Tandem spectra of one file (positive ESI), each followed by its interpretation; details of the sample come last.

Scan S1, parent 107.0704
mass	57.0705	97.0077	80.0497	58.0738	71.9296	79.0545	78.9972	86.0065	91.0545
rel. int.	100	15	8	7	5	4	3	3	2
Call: Ion C4H11O3+, likely [M+H]+ of C4H10O3; structure open. Observed at 72 s.

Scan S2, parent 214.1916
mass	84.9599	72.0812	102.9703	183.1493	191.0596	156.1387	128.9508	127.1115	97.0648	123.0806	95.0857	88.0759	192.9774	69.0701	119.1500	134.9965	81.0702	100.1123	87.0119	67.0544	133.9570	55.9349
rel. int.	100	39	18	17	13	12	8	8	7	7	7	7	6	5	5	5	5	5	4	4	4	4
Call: Mass differences fit CH5N to 183.1493. By mass alone: 156.1387 C9H18NO+, 127.1115 C8H15O+, 97.0648 C6H9O+, 95.0857 C7H11+, 88.0759 C4H10NO+, 72.0812 C4H10N+, 69.0701 C5H9+. Observed at 71 s.

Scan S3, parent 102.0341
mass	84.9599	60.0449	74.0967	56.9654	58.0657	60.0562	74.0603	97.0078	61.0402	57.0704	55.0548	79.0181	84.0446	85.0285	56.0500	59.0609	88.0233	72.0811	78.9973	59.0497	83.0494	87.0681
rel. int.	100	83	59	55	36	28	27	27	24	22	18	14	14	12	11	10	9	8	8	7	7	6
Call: No annotation. Observed at 73 s.

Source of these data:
Sample origin: Mus musculus
Mass spectrometer: Q Exactive
Preparation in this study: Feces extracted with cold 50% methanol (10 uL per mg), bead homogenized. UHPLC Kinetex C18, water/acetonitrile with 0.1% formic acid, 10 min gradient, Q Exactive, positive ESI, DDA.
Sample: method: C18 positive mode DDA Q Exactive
Study: Maternal Infant Mouse Antibiotics
MassIVE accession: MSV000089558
